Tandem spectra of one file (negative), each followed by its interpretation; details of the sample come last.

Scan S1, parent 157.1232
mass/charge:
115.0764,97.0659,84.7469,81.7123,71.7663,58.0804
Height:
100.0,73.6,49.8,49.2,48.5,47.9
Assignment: Ion C9H17O2-, likely [M-H]- of C9H18O2; structure open. Some main peaks are unassigned, so the spectrum may be mixed. RT 25 s. Energy setting: 40.

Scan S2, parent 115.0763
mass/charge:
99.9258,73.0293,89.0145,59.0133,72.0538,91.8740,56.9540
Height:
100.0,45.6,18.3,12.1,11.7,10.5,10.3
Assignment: Ion C6H11O2-, likely [M-H]- of C6H12O2; structure open. Some main peaks are unassigned, so the spectrum may be mixed. RT 26 s. Energy setting: 40.

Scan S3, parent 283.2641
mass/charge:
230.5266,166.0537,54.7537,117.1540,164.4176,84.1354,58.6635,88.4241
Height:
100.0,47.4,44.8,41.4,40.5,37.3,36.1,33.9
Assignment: Composition C18H35O2-; not identified further. This scan alone may not settle the call. Some main peaks are unassigned, so the spectrum may be mixed. RT 27 s. Energy setting: 40.

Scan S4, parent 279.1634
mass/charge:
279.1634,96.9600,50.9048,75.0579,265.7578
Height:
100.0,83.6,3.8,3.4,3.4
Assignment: Ion C13H27O4S-, likely [M-H]- of C13H28O4S; structure open. Class: Organic sulfuric acids and derivatives. RT 29 s. Energy setting: 40.
Peak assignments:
- 96.9600: HO4S-
- 279.1634: C13H27O4S- precursor
Structure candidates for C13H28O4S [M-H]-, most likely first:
- 0.30 tridecyl hydrogen sulfate, CCCCCCCCCCCCCOS(=O)(=O)O
- 0.05 10-methyldodecyl hydrogen sulfate, CCC(C)CCCCCCCCCOS(=O)(=O)O
- 0.03 2,9-dimethylundecyl hydrogen sulfate, CCC(C)CCCCCCC(C)COS(=O)(=O)O
- 0.03 7-methyldodecyl hydrogen sulfate, CCCCCC(C)CCCCCCOS(=O)(=O)O
- 0.03 11-methyldodecyl hydrogen sulfate, CC(C)CCCCCCCCCCOS(=O)(=O)O
- 0.56 something else

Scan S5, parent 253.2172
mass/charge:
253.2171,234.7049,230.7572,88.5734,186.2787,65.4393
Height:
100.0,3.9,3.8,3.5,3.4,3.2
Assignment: Composition C16H29O2-; not identified further. This scan alone may not settle the call. RT 29 s. Energy setting: 40.

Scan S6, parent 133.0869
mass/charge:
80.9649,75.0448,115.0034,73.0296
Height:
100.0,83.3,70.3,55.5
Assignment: Ion C6H13O3-, likely [M-H]- of C6H14O3; structure open. RT 30 s. Energy setting: 40.

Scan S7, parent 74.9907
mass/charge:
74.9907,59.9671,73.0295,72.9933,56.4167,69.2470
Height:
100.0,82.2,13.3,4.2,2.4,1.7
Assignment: Ion C2H3OS-, likely [M-H]- of C2H4OS; structure open. The spectrum may be mixed. RT 30 s. Energy setting: 40.
Structure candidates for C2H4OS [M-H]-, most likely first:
- 0.43 Thioacetic acid, CC(=O)S
- 0.57 something else

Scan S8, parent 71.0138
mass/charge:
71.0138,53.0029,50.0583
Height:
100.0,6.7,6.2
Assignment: Composition C3H3O2-; not identified further. May be an in-source fragment. RT 32 s. Energy setting: 40.
Peak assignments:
- 53.0029: C3HO-
- 71.0138: C3H3O2- precursor

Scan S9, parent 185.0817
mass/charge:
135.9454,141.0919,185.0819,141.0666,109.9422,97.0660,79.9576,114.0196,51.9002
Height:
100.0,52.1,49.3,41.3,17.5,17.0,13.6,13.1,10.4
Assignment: Best ion formula, uncertain: C9H13O4-. The spectrum may be mixed. RT 32 s. Energy setting: 40.

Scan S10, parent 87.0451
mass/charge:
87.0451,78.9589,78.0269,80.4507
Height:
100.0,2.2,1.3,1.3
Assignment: Composition C4H7O2-; not identified further. This scan alone may not settle the call. RT 33 s. Energy setting: 40.

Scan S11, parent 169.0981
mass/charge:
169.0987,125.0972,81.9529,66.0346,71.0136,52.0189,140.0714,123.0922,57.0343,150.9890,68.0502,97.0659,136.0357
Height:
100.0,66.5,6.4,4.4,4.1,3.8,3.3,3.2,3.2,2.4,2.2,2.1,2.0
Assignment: Composition C8H13N2O2-; not identified further. RT 34 s. Energy setting: 40.

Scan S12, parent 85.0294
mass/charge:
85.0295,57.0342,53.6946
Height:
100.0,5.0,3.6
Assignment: Composition C4H5O2-; not identified further. May be an in-source fragment. RT 34 s. Energy setting: 40.
Peak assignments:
- 57.0342: C3H5O-
- 85.0295: C4H5O2- precursor

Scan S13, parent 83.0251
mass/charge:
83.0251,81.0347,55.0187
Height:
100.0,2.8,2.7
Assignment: Ion C3H3N2O-, likely [M-H]- of C3H4N2O; structure open. RT 34 s. Energy setting: 40.

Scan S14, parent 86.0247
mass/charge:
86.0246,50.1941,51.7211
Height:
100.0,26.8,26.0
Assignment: Best ion formula, uncertain: C3H4NO2-. This ion alone may not settle the call. The spectrum may be mixed. RT 34 s. Energy setting: 40.

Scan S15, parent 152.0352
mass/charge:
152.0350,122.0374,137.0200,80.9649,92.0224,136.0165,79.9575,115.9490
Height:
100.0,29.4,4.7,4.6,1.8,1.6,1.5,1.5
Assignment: Formula candidates: C7H6NO3-, score 0.80. If right, neutral C7H7NO3, [M-H]-. RT 35 s. Energy setting: 40.

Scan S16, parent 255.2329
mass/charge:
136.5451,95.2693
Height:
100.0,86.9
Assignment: Composition C16H31O2-; not identified further. This scan alone may not settle the call. Some main peaks are unassigned, so the spectrum may be mixed. RT 36 s. Energy setting: 40.

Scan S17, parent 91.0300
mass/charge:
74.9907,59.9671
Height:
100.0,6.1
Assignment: Best ion formula, uncertain: C5H3N2-. This ion alone may not settle the call. Some main peaks are unassigned, so the spectrum may be mixed. The spectrum may be mixed. RT 36 s. Energy setting: 40.

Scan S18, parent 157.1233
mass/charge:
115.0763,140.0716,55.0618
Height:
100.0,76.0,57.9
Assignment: Ion C9H17O2-, likely [M-H]- of C9H18O2; structure open. Some main peaks are unassigned, so the spectrum may be mixed. RT 36 s. Energy setting: 40.

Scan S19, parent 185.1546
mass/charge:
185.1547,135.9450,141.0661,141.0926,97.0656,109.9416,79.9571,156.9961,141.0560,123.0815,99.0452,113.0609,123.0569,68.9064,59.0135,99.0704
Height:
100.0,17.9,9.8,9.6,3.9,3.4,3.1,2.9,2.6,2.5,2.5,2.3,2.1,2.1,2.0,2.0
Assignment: Ion C11H21O2-, likely [M-H]- of C11H22O2; structure open. RT 36 s. Energy setting: 40.

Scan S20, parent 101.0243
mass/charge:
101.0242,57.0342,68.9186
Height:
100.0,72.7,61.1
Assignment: Composition C4H5O3-; not identified further. This scan alone may not settle the call. The spectrum may be mixed. RT 37 s. Energy setting: 40.
Peak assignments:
- 57.0342: C3H5O-
- 101.0242: C4H5O3- precursor

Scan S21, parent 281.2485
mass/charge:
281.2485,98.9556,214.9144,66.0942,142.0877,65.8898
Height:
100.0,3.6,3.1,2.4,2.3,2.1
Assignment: Composition C18H33O2-; not identified further. RT 37 s. Energy setting: 40.

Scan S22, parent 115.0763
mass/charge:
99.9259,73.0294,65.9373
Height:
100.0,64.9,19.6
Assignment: Ion C6H11O2-, likely [M-H]- of C6H12O2; structure open. Some main peaks are unassigned, so the spectrum may be mixed. RT 37 s. Energy setting: 40.

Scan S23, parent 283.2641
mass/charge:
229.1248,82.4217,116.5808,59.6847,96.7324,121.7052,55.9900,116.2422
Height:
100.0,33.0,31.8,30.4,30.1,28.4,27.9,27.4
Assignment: Composition C18H35O2-; not identified further. This scan alone may not settle the call. Some main peaks are unassigned, so the spectrum may be mixed. RT 37 s. Energy setting: 40.

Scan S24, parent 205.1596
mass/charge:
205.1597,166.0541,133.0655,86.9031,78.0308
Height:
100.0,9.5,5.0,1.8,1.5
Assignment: Best ion formula, uncertain: C14H21O-. RT 39 s. Energy setting: 40.

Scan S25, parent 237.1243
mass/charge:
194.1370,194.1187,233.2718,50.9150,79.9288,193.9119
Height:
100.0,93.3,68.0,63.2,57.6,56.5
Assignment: Best ion formula, uncertain: C12H17N2O3-. Some main peaks are unassigned, so the spectrum may be mixed. RT 39 s. Energy setting: 40.

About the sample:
Acquired on: Thermo Q Exactive HF-X Orbitrap
Run type: pooled QC
Method: data-dependent MS/MS, negative mode
Sample: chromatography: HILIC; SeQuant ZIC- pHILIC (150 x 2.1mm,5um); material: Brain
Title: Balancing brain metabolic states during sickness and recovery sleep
